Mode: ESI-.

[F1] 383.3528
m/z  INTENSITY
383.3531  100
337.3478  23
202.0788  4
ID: Ion formula C24H47O3-; adduct and structure open. Likely class: Fatty Acyls. This scan alone may not settle the call.
Assigned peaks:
- 337.3478 C23H45O-
- 383.3531 C24H47O3- precursor

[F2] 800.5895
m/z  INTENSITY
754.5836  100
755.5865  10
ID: Ion formula C44H82NO11-; adduct and structure open. Likely class: Sphingolipids.
Assigned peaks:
- 754.5836 C43H80NO9-

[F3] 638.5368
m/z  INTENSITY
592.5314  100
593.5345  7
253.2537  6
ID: Ion formula C38H72NO6-; adduct and structure open.
Assigned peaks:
- 253.2537 C17H33O-
- 592.5314 C37H70NO4-

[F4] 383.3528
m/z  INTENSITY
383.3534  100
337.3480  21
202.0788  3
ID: Ion formula C24H47O3-; adduct and structure open. Likely class: Fatty Acyls. This scan alone may not settle the call.
Assigned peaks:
- 337.3480 C23H45O-
- 383.3534 C24H47O3- precursor

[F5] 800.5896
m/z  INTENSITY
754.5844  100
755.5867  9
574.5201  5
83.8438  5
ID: Ion formula C44H82NO11-; adduct and structure open. Likely class: Sphingolipids.
Assigned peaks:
- 574.5201 C37H68NO3-
- 754.5844 C43H80NO9-

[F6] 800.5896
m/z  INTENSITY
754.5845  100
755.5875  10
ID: Ion formula C44H82NO11-; adduct and structure open. Likely class: Sphingolipids.
Assigned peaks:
- 754.5845 C43H80NO9-

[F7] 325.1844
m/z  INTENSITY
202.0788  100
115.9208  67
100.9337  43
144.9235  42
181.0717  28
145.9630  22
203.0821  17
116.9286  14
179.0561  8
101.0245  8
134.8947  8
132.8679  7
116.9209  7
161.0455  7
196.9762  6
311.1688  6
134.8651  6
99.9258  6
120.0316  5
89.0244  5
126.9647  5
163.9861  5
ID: Small ions: 101.0245 C4H5O3-, 89.0244 C3H5O3-.

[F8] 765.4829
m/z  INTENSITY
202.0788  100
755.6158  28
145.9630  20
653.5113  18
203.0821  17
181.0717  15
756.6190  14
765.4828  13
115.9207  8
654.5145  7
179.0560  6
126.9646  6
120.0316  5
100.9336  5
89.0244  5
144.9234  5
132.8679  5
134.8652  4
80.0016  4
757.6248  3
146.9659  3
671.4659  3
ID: Best ion formula, uncertain: C39H73O12S-. Likely class: Glycerolipids. This scan alone may not settle the call.
Assigned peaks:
- 89.0244 C3H5O3-
- 179.0560 C6H11O6-
- 181.0717 C6H13O6-
- 765.4828 C39H73O12S- precursor

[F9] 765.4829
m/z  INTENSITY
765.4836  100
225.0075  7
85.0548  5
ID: Best ion formula, uncertain: C39H73O12S-.
Assigned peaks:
- 225.0075 C6H9O7S-
- 765.4836 C39H73O12S- precursor

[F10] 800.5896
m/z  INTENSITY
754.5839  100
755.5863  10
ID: Ion formula C44H82NO11-; adduct and structure open. Likely class: Sphingolipids.
Assigned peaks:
- 754.5839 C43H80NO9-

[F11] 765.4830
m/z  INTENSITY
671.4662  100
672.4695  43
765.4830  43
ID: Best ion formula, uncertain: C39H73O12S-. This scan alone may not settle the call. Much of the strong signal is not assigned to this ion.

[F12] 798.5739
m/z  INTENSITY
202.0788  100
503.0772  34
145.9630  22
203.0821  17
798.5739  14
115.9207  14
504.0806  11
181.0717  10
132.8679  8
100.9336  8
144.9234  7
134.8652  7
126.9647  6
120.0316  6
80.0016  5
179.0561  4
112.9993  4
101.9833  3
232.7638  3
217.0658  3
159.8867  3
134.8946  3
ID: Ion formula C44H80NO11-; adduct and structure open. This scan alone may not settle the call.
Assigned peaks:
- 179.0561 C6H11O6-
- 181.0717 C6H13O6-
- 798.5739 C44H80NO11- precursor

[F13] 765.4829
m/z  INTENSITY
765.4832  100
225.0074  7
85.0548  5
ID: Best ion formula, uncertain: C39H73O12S-.
Assigned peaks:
- 225.0074 C6H9O7S-
- 765.4832 C39H73O12S- precursor

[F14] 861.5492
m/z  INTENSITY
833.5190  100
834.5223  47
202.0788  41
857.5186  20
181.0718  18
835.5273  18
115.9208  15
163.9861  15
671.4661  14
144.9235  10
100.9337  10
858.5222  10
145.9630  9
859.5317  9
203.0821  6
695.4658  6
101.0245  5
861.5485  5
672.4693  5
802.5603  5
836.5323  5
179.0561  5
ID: Likely formula C45H83O13P ([M-H]-, ion C45H82O13P-). Likely class: Glycerophospholipids. This scan alone may not settle the call.
Assigned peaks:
- 101.0245 C4H5O3-
- 179.0561 C6H11O6-
- 181.0718 C6H13O6-
- 671.4661 C37H68O8P-
- 695.4658 C39H68O8P-
- 833.5190 C43H78O13P-
- 861.5485 C45H82O13P- precursor

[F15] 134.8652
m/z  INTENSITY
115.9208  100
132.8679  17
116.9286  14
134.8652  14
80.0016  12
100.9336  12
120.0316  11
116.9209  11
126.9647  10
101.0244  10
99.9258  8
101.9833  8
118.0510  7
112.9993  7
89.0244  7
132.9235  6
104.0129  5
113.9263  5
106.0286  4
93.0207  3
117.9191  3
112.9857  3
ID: Likely inorganic or metal-containing ion.

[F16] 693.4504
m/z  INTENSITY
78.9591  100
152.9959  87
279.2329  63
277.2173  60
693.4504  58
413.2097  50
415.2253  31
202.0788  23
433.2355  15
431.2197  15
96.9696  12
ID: Best ion formula, uncertain: C37H67NaO8P-. This ion alone may not settle the call.
Assigned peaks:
- 78.9591 O3P-
- 96.9696 H2O4P-
- 277.2173 C18H29O2-
- 279.2329 C18H31O2-
- 413.2097 C21H34O6P-
- 415.2253 C21H36O6P-
- 431.2197 C21H36O7P-
- 433.2355 C21H38O7P-
- 693.4504 C37H67NaO8P- precursor

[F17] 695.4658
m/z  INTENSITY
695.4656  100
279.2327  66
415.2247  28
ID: Ion formula C39H68O8P-; adduct and structure open. Likely class: Glycerophospholipids.
Assigned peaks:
- 279.2327 C18H31O2-
- 415.2247 C21H36O6P-
- 695.4656 C39H68O8P- precursor

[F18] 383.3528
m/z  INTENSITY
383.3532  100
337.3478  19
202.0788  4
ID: Ion formula C24H47O3-; adduct and structure open. Likely class: Fatty Acyls. This scan alone may not settle the call.
Assigned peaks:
- 337.3478 C23H45O-
- 383.3532 C24H47O3- precursor

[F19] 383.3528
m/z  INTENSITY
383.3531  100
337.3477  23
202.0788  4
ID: Ion formula C24H47O3-; adduct and structure open. Likely class: Fatty Acyls. This scan alone may not settle the call.
Assigned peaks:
- 337.3477 C23H45O-
- 383.3531 C24H47O3- precursor

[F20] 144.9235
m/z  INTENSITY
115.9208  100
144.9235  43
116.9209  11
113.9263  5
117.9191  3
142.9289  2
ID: Likely inorganic or metal-containing ion.

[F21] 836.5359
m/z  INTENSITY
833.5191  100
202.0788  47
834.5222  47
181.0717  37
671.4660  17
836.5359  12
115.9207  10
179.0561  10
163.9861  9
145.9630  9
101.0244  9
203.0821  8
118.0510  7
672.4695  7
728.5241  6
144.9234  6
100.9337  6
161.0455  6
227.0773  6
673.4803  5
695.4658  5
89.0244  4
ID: Small ions: 161.0455 C6H9O5-, 118.0510 C4H8NO3-, 101.0244 C4H5O3-.

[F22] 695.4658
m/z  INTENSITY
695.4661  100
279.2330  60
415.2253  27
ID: Ion formula C39H68O8P-; adduct and structure open. Likely class: Glycerophospholipids.
Assigned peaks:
- 279.2330 C18H31O2-
- 415.2253 C21H36O6P-
- 695.4661 C39H68O8P- precursor
